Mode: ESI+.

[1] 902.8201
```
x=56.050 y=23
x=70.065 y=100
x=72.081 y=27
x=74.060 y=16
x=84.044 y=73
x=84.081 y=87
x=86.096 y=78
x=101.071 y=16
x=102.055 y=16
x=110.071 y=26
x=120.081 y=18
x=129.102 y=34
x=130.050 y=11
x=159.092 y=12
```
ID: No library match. No confident formula. Fragments with one fitting formula: 159.092 C10H11N2+, 130.050 C5H8NO3+, 129.102 C6H13N2O+, 120.081 C8H10N+, 110.071 C5H8N3+, 102.055 C4H8NO2+, 101.071 C4H9N2O+, 86.096 C5H12N+, 84.081 C5H10N+, 84.044 C4H6NO+, 74.060 C3H8NO+, 72.081 C4H10N+, 70.065 C4H8N+, 56.050 C3H6N+. Often a marker: 120.081 (phenylalanine immonium), 110.071 (histidine immonium), 86.096 (leucine or isoleucine immonium); isomers are possible. Retention 5.3 min.

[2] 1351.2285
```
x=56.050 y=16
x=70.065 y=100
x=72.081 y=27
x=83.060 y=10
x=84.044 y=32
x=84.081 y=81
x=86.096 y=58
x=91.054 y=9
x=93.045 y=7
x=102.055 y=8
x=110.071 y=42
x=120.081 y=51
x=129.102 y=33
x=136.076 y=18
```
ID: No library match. No confident formula. Fragments with one fitting formula: 136.076 C8H10NO+, 129.102 C6H13N2O+, 120.081 C8H10N+, 110.071 C5H8N3+, 102.055 C4H8NO2+, 93.045 C5H5N2+, 91.054 C7H7+, 86.096 C5H12N+, 84.081 C5H10N+, 84.044 C4H6NO+, 83.060 C4H7N2+, 72.081 C4H10N+, 70.065 C4H8N+, 56.050 C3H6N+. Often a marker: 136.076 (tyrosine immonium), 120.081 (phenylalanine immonium), 110.071 (histidine immonium); isomers are possible. Retention 5.1 min.

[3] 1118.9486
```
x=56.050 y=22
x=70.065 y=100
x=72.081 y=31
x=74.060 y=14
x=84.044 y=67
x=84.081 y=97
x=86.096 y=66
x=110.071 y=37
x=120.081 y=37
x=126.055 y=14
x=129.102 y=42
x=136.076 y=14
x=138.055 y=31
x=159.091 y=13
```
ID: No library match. No confident formula. Fragments with one fitting formula: 159.091 C10H11N2+, 138.055 C7H8NO2+, 136.076 C8H10NO+, 129.102 C6H13N2O+, 126.055 C6H8NO2+, 120.081 C8H10N+, 110.071 C5H8N3+, 86.096 C5H12N+, 84.081 C5H10N+, 84.044 C4H6NO+, 74.060 C3H8NO+, 72.081 C4H10N+, 70.065 C4H8N+, 56.050 C3H6N+. Often a marker: 120.081 (phenylalanine immonium), 110.071 (histidine immonium), 86.096 (leucine or isoleucine immonium); isomers are possible. Retention 5.3 min.

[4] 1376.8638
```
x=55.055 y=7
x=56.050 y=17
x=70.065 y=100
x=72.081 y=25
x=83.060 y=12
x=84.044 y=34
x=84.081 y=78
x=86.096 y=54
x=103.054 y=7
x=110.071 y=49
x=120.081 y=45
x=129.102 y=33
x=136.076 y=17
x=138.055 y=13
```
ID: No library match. No confident formula. Fragments with one fitting formula: 138.055 C7H8NO2+, 136.076 C8H10NO+, 129.102 C6H13N2O+, 120.081 C8H10N+, 110.071 C5H8N3+, 103.054 C8H7+, 86.096 C5H12N+, 84.081 C5H10N+, 84.044 C4H6NO+, 83.060 C4H7N2+, 72.081 C4H10N+, 70.065 C4H8N+, 56.050 C3H6N+, 55.055 C4H7+. Often a marker: 136.076 (tyrosine immonium), 120.081 (phenylalanine immonium), 110.071 (histidine immonium); isomers are possible. Retention 5.3 min.

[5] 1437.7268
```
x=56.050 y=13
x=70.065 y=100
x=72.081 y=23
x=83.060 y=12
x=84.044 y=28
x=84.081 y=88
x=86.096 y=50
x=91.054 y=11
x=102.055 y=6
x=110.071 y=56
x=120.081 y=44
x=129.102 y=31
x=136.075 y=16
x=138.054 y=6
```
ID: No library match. No confident formula. Fragments with one fitting formula: 136.075 C8H10NO+, 129.102 C6H13N2O+, 120.081 C8H10N+, 110.071 C5H8N3+, 102.055 C4H8NO2+, 91.054 C7H7+, 86.096 C5H12N+, 84.081 C5H10N+, 84.044 C4H6NO+, 83.060 C4H7N2+, 72.081 C4H10N+, 70.065 C4H8N+, 56.050 C3H6N+. Often a marker: 136.075 (tyrosine immonium), 120.081 (phenylalanine immonium), 110.071 (histidine immonium); isomers are possible. Retention 5.0 min.

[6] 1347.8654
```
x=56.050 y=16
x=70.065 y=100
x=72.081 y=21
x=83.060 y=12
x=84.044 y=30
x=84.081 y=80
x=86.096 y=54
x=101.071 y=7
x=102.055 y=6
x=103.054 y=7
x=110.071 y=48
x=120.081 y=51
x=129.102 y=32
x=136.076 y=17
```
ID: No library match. No confident formula. Fragments with one fitting formula: 136.076 C8H10NO+, 129.102 C6H13N2O+, 120.081 C8H10N+, 110.071 C5H8N3+, 103.054 C8H7+, 102.055 C4H8NO2+, 101.071 C4H9N2O+, 86.096 C5H12N+, 84.081 C5H10N+, 84.044 C4H6NO+, 83.060 C4H7N2+, 72.081 C4H10N+, 70.065 C4H8N+, 56.050 C3H6N+. Often a marker: 136.076 (tyrosine immonium), 120.081 (phenylalanine immonium), 110.071 (histidine immonium); isomers are possible. Retention 4.8 min.

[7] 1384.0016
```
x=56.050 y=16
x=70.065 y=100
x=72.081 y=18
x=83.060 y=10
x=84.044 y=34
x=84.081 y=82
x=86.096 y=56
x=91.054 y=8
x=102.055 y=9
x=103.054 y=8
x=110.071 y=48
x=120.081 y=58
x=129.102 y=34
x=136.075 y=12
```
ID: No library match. No confident formula. Fragments with one fitting formula: 136.075 C8H10NO+, 129.102 C6H13N2O+, 120.081 C8H10N+, 110.071 C5H8N3+, 103.054 C8H7+, 102.055 C4H8NO2+, 91.054 C7H7+, 86.096 C5H12N+, 84.081 C5H10N+, 84.044 C4H6NO+, 83.060 C4H7N2+, 72.081 C4H10N+, 70.065 C4H8N+, 56.050 C3H6N+. Often a marker: 120.081 (phenylalanine immonium), 110.071 (histidine immonium), 86.096 (leucine or isoleucine immonium); isomers are possible. Retention 5.0 min.

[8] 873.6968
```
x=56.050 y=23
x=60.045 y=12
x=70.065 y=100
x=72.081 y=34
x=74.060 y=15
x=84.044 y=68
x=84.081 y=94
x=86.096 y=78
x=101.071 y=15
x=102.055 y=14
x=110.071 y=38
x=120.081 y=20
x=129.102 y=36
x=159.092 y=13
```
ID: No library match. No confident formula. Fragments with one fitting formula: 159.092 C10H11N2+, 129.102 C6H13N2O+, 120.081 C8H10N+, 110.071 C5H8N3+, 102.055 C4H8NO2+, 101.071 C4H9N2O+, 86.096 C5H12N+, 84.081 C5H10N+, 84.044 C4H6NO+, 74.060 C3H8NO+, 72.081 C4H10N+, 70.065 C4H8N+, 60.045 C2H6NO+, 56.050 C3H6N+. Often a marker: 120.081 (phenylalanine immonium), 110.071 (histidine immonium), 86.096 (leucine or isoleucine immonium); isomers are possible. Retention 5.3 min.

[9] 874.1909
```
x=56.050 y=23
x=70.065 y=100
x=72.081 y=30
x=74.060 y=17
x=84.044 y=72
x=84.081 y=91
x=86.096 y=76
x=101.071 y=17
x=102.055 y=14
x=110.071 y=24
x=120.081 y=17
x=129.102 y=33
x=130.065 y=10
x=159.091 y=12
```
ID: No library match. No confident formula. Fragments with one fitting formula: 159.091 C10H11N2+, 130.065 C9H8N+, 129.102 C6H13N2O+, 120.081 C8H10N+, 110.071 C5H8N3+, 102.055 C4H8NO2+, 101.071 C4H9N2O+, 86.096 C5H12N+, 84.081 C5H10N+, 84.044 C4H6NO+, 74.060 C3H8NO+, 72.081 C4H10N+, 70.065 C4H8N+, 56.050 C3H6N+. Often a marker: 120.081 (phenylalanine immonium), 110.071 (histidine immonium), 86.096 (leucine or isoleucine immonium); isomers are possible. Retention 5.3 min.

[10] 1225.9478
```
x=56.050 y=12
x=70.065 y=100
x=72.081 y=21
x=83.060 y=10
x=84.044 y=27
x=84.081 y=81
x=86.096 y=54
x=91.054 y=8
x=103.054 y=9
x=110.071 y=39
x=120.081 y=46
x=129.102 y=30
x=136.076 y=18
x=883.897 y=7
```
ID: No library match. No confident formula. Fragments with one fitting formula: 136.076 C8H10NO+, 129.102 C6H13N2O+, 120.081 C8H10N+, 110.071 C5H8N3+, 103.054 C8H7+, 91.054 C7H7+, 86.096 C5H12N+, 84.081 C5H10N+, 84.044 C4H6NO+, 83.060 C4H7N2+, 72.081 C4H10N+, 70.065 C4H8N+, 56.050 C3H6N+. Often a marker: 136.076 (tyrosine immonium), 120.081 (phenylalanine immonium), 110.071 (histidine immonium); isomers are possible. Retention 5.1 min.

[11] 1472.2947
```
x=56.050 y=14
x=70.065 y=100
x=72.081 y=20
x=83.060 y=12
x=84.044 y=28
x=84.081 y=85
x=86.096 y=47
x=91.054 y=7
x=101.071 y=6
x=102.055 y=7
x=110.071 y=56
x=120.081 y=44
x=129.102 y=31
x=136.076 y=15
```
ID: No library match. No confident formula. Fragments with one fitting formula: 136.076 C8H10NO+, 129.102 C6H13N2O+, 120.081 C8H10N+, 110.071 C5H8N3+, 102.055 C4H8NO2+, 101.071 C4H9N2O+, 91.054 C7H7+, 86.096 C5H12N+, 84.081 C5H10N+, 84.044 C4H6NO+, 83.060 C4H7N2+, 72.081 C4H10N+, 70.065 C4H8N+, 56.050 C3H6N+. Often a marker: 120.081 (phenylalanine immonium), 110.071 (histidine immonium), 86.096 (leucine or isoleucine immonium); isomers are possible. Retention 5.1 min.

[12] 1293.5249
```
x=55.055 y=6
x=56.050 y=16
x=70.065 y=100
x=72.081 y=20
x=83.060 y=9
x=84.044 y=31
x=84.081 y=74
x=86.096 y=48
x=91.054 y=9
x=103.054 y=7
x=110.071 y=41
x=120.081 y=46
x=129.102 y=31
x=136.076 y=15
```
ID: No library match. No confident formula. Fragments with one fitting formula: 136.076 C8H10NO+, 129.102 C6H13N2O+, 120.081 C8H10N+, 110.071 C5H8N3+, 103.054 C8H7+, 91.054 C7H7+, 86.096 C5H12N+, 84.081 C5H10N+, 84.044 C4H6NO+, 83.060 C4H7N2+, 72.081 C4H10N+, 70.065 C4H8N+, 56.050 C3H6N+, 55.055 C4H7+. Often a marker: 120.081 (phenylalanine immonium), 110.071 (histidine immonium), 86.096 (leucine or isoleucine immonium); isomers are possible. Retention 5.0 min.

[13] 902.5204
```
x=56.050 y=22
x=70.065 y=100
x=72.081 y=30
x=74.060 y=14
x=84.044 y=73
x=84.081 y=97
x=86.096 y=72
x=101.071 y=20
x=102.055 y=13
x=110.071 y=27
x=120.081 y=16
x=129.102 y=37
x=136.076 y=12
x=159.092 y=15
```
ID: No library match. No confident formula. Fragments with one fitting formula: 159.092 C10H11N2+, 136.076 C8H10NO+, 129.102 C6H13N2O+, 120.081 C8H10N+, 110.071 C5H8N3+, 102.055 C4H8NO2+, 101.071 C4H9N2O+, 86.096 C5H12N+, 84.081 C5H10N+, 84.044 C4H6NO+, 74.060 C3H8NO+, 72.081 C4H10N+, 70.065 C4H8N+, 56.050 C3H6N+. Often a marker: 159.092 (tryptophan immonium), 120.081 (phenylalanine immonium), 110.071 (histidine immonium); isomers are possible. Retention 5.3 min.

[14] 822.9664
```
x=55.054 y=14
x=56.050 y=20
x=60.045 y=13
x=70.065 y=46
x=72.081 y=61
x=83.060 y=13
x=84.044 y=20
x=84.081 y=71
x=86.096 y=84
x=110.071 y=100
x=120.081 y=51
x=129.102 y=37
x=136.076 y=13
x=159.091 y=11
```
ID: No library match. No confident formula. Fragments with one fitting formula: 159.091 C10H11N2+, 136.076 C8H10NO+, 129.102 C6H13N2O+, 120.081 C8H10N+, 110.071 C5H8N3+, 86.096 C5H12N+, 84.081 C5H10N+, 84.044 C4H6NO+, 83.060 C4H7N2+, 72.081 C4H10N+, 70.065 C4H8N+, 60.045 C2H6NO+, 56.050 C3H6N+, 55.054 C4H7+. Often a marker: 120.081 (phenylalanine immonium), 110.071 (histidine immonium), 86.096 (leucine or isoleucine immonium); isomers are possible. Retention 5.1 min.

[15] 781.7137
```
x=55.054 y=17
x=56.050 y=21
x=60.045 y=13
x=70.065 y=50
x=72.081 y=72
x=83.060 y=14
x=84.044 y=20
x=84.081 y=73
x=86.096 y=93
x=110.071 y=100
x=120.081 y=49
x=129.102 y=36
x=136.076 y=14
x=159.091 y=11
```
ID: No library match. No confident formula. Fragments with one fitting formula: 159.091 C10H11N2+, 136.076 C8H10NO+, 129.102 C6H13N2O+, 120.081 C8H10N+, 110.071 C5H8N3+, 86.096 C5H12N+, 84.081 C5H10N+, 84.044 C4H6NO+, 83.060 C4H7N2+, 72.081 C4H10N+, 70.065 C4H8N+, 60.045 C2H6NO+, 56.050 C3H6N+, 55.054 C4H7+. Often a marker: 120.081 (phenylalanine immonium), 110.071 (histidine immonium), 86.096 (leucine or isoleucine immonium); isomers are possible. Retention 5.0 min.

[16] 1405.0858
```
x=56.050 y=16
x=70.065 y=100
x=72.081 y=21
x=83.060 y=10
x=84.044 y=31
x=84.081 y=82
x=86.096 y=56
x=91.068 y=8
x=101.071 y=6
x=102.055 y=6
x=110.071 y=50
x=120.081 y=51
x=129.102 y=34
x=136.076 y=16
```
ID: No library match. No confident formula. Fragments with one fitting formula: 136.076 C8H10NO+, 129.102 C6H13N2O+, 120.081 C8H10N+, 110.071 C5H8N3+, 102.055 C4H8NO2+, 101.071 C4H9N2O+, 86.096 C5H12N+, 84.081 C5H10N+, 84.044 C4H6NO+, 83.060 C4H7N2+, 72.081 C4H10N+, 70.065 C4H8N+, 56.050 C3H6N+. Often a marker: 136.076 (tyrosine immonium), 120.081 (phenylalanine immonium), 110.071 (histidine immonium); isomers are possible. Retention 5.2 min.

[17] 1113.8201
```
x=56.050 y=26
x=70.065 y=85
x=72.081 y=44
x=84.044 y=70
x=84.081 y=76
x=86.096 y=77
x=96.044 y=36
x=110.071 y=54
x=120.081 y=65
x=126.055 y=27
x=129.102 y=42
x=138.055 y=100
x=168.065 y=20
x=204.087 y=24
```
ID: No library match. No confident formula. Fragments with one fitting formula: 168.065 C8H10NO3+, 138.055 C7H8NO2+, 129.102 C6H13N2O+, 126.055 C6H8NO2+, 120.081 C8H10N+, 110.071 C5H8N3+, 96.044 C5H6NO+, 86.096 C5H12N+, 84.081 C5H10N+, 84.044 C4H6NO+, 72.081 C4H10N+, 70.065 C4H8N+, 56.050 C3H6N+. Often a marker: 120.081 (phenylalanine immonium), 110.071 (histidine immonium), 86.096 (leucine or isoleucine immonium); isomers are possible. Retention 5.3 min.

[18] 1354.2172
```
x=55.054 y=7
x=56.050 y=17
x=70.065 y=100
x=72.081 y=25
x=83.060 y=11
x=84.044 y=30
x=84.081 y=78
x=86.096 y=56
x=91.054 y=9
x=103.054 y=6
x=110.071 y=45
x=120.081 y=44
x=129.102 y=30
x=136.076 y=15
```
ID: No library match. No confident formula. Fragments with one fitting formula: 136.076 C8H10NO+, 129.102 C6H13N2O+, 120.081 C8H10N+, 110.071 C5H8N3+, 103.054 C8H7+, 91.054 C7H7+, 86.096 C5H12N+, 84.081 C5H10N+, 84.044 C4H6NO+, 83.060 C4H7N2+, 72.081 C4H10N+, 70.065 C4H8N+, 56.050 C3H6N+, 55.054 C4H7+. Often a marker: 120.081 (phenylalanine immonium), 110.071 (histidine immonium), 86.096 (leucine or isoleucine immonium); isomers are possible. Retention 4.8 min.

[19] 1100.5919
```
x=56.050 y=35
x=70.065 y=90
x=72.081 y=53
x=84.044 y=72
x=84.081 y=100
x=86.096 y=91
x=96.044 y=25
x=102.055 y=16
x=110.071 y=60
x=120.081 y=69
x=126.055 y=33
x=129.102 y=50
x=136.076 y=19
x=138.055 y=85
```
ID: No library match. No confident formula. Fragments with one fitting formula: 138.055 C7H8NO2+, 136.076 C8H10NO+, 129.102 C6H13N2O+, 126.055 C6H8NO2+, 120.081 C8H10N+, 110.071 C5H8N3+, 102.055 C4H8NO2+, 96.044 C5H6NO+, 86.096 C5H12N+, 84.081 C5H10N+, 84.044 C4H6NO+, 72.081 C4H10N+, 70.065 C4H8N+, 56.050 C3H6N+. Often a marker: 136.076 (tyrosine immonium), 120.081 (phenylalanine immonium), 110.071 (histidine immonium); isomers are possible. Retention 5.3 min.

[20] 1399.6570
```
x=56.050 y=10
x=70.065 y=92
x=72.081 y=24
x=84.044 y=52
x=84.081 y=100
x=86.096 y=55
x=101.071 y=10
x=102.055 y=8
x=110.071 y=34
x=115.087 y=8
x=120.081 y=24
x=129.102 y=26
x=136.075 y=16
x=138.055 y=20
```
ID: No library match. No confident formula. Fragments with one fitting formula: 138.055 C7H8NO2+, 136.075 C8H10NO+, 129.102 C6H13N2O+, 120.081 C8H10N+, 115.087 C5H11N2O+, 110.071 C5H8N3+, 102.055 C4H8NO2+, 101.071 C4H9N2O+, 86.096 C5H12N+, 84.081 C5H10N+, 84.044 C4H6NO+, 72.081 C4H10N+, 70.065 C4H8N+, 56.050 C3H6N+. Often a marker: 136.075 (tyrosine immonium), 120.081 (phenylalanine immonium), 110.071 (histidine immonium); isomers are possible. Retention 5.3 min.

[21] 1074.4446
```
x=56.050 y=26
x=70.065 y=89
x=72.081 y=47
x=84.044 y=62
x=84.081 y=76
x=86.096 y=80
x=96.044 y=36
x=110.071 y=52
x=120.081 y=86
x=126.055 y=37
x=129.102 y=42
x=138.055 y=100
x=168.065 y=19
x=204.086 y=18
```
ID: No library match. No confident formula. Fragments with one fitting formula: 168.065 C8H10NO3+, 138.055 C7H8NO2+, 129.102 C6H13N2O+, 126.055 C6H8NO2+, 120.081 C8H10N+, 110.071 C5H8N3+, 96.044 C5H6NO+, 86.096 C5H12N+, 84.081 C5H10N+, 84.044 C4H6NO+, 72.081 C4H10N+, 70.065 C4H8N+, 56.050 C3H6N+. Often a marker: 120.081 (phenylalanine immonium), 110.071 (histidine immonium), 86.096 (leucine or isoleucine immonium); isomers are possible. Retention 5.3 min.

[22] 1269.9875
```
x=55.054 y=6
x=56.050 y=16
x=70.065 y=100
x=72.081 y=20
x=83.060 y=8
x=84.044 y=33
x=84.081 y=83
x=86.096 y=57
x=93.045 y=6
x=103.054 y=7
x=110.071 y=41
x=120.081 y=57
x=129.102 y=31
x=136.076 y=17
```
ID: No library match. No confident formula. Fragments with one fitting formula: 136.076 C8H10NO+, 129.102 C6H13N2O+, 120.081 C8H10N+, 110.071 C5H8N3+, 103.054 C8H7+, 93.045 C5H5N2+, 86.096 C5H12N+, 84.081 C5H10N+, 84.044 C4H6NO+, 83.060 C4H7N2+, 72.081 C4H10N+, 70.065 C4H8N+, 56.050 C3H6N+, 55.054 C4H7+. Often a marker: 136.076 (tyrosine immonium), 120.081 (phenylalanine immonium), 110.071 (histidine immonium); isomers are possible. Retention 4.9 min.

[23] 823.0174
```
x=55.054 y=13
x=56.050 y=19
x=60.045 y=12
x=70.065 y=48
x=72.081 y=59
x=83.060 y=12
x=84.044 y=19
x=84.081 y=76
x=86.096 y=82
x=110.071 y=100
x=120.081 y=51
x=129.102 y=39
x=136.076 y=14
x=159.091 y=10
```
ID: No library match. No confident formula. Fragments with one fitting formula: 159.091 C10H11N2+, 136.076 C8H10NO+, 129.102 C6H13N2O+, 120.081 C8H10N+, 110.071 C5H8N3+, 86.096 C5H12N+, 84.081 C5H10N+, 84.044 C4H6NO+, 83.060 C4H7N2+, 72.081 C4H10N+, 70.065 C4H8N+, 60.045 C2H6NO+, 56.050 C3H6N+, 55.054 C4H7+. Often a marker: 120.081 (phenylalanine immonium), 110.071 (histidine immonium), 86.096 (leucine or isoleucine immonium); isomers are possible. Retention 5.0 min.

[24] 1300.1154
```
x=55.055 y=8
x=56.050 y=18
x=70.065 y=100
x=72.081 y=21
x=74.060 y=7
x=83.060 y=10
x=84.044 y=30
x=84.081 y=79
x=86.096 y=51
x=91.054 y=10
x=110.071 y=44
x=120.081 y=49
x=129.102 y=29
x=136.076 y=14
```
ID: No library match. No confident formula. Fragments with one fitting formula: 136.076 C8H10NO+, 129.102 C6H13N2O+, 120.081 C8H10N+, 110.071 C5H8N3+, 91.054 C7H7+, 86.096 C5H12N+, 84.081 C5H10N+, 84.044 C4H6NO+, 83.060 C4H7N2+, 74.060 C3H8NO+, 72.081 C4H10N+, 70.065 C4H8N+, 56.050 C3H6N+, 55.055 C4H7+. Often a marker: 120.081 (phenylalanine immonium), 110.071 (histidine immonium), 86.096 (leucine or isoleucine immonium); isomers are possible. Retention 4.9 min.

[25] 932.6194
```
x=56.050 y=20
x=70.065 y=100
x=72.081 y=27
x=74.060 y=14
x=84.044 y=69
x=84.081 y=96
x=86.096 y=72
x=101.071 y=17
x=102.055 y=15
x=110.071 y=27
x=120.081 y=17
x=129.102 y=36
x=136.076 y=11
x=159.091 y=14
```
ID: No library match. No confident formula. Fragments with one fitting formula: 159.091 C10H11N2+, 136.076 C8H10NO+, 129.102 C6H13N2O+, 120.081 C8H10N+, 110.071 C5H8N3+, 102.055 C4H8NO2+, 101.071 C4H9N2O+, 86.096 C5H12N+, 84.081 C5H10N+, 84.044 C4H6NO+, 74.060 C3H8NO+, 72.081 C4H10N+, 70.065 C4H8N+, 56.050 C3H6N+. Often a marker: 120.081 (phenylalanine immonium), 110.071 (histidine immonium), 86.096 (leucine or isoleucine immonium); isomers are possible. Retention 5.3 min.

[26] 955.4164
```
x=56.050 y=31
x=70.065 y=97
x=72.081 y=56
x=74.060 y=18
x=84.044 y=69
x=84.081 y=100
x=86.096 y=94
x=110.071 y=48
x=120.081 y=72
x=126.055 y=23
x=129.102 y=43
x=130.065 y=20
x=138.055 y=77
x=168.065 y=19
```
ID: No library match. No confident formula. Fragments with one fitting formula: 168.065 C8H10NO3+, 138.055 C7H8NO2+, 130.065 C9H8N+, 129.102 C6H13N2O+, 126.055 C6H8NO2+, 120.081 C8H10N+, 110.071 C5H8N3+, 86.096 C5H12N+, 84.081 C5H10N+, 84.044 C4H6NO+, 74.060 C3H8NO+, 72.081 C4H10N+, 70.065 C4H8N+, 56.050 C3H6N+. Often a marker: 130.065 (indole methylene), 120.081 (phenylalanine immonium), 110.071 (histidine immonium); isomers are possible. Retention 5.3 min.

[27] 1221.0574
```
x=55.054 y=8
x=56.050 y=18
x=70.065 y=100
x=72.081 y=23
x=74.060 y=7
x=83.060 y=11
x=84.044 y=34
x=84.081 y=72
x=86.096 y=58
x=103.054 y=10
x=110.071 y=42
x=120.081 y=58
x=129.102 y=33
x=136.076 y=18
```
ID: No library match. No confident formula. Fragments with one fitting formula: 136.076 C8H10NO+, 129.102 C6H13N2O+, 120.081 C8H10N+, 110.071 C5H8N3+, 103.054 C8H7+, 86.096 C5H12N+, 84.081 C5H10N+, 84.044 C4H6NO+, 83.060 C4H7N2+, 74.060 C3H8NO+, 72.081 C4H10N+, 70.065 C4H8N+, 56.050 C3H6N+, 55.054 C4H7+. Often a marker: 136.076 (tyrosine immonium), 120.081 (phenylalanine immonium), 110.071 (histidine immonium); isomers are possible. Retention 5.1 min.

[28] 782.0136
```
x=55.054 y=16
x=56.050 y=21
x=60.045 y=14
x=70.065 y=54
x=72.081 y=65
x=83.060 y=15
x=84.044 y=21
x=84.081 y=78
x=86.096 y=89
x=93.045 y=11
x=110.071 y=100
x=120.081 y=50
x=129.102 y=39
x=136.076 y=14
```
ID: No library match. No confident formula. Fragments with one fitting formula: 136.076 C8H10NO+, 129.102 C6H13N2O+, 120.081 C8H10N+, 110.071 C5H8N3+, 93.045 C5H5N2+, 86.096 C5H12N+, 84.081 C5H10N+, 84.044 C4H6NO+, 83.060 C4H7N2+, 72.081 C4H10N+, 70.065 C4H8N+, 60.045 C2H6NO+, 56.050 C3H6N+, 55.054 C4H7+. Often a marker: 120.081 (phenylalanine immonium), 110.071 (histidine immonium), 86.096 (leucine or isoleucine immonium); isomers are possible. Retention 5.1 min.

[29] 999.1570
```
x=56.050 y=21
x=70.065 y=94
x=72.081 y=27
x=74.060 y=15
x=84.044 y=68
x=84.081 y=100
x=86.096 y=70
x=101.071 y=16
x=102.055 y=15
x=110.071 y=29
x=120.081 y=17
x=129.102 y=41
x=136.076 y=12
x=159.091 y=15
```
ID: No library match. No confident formula. Fragments with one fitting formula: 159.091 C10H11N2+, 136.076 C8H10NO+, 129.102 C6H13N2O+, 120.081 C8H10N+, 110.071 C5H8N3+, 102.055 C4H8NO2+, 101.071 C4H9N2O+, 86.096 C5H12N+, 84.081 C5H10N+, 84.044 C4H6NO+, 74.060 C3H8NO+, 72.081 C4H10N+, 70.065 C4H8N+, 56.050 C3H6N+. Often a marker: 120.081 (phenylalanine immonium), 110.071 (histidine immonium), 86.096 (leucine or isoleucine immonium); isomers are possible. Retention 5.3 min.

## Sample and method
Organism or sample type: Mus musculus
Acquired on: Q Exactive
Sample: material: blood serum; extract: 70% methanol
Project: BAAT knockout mouse metabolome
MassIVE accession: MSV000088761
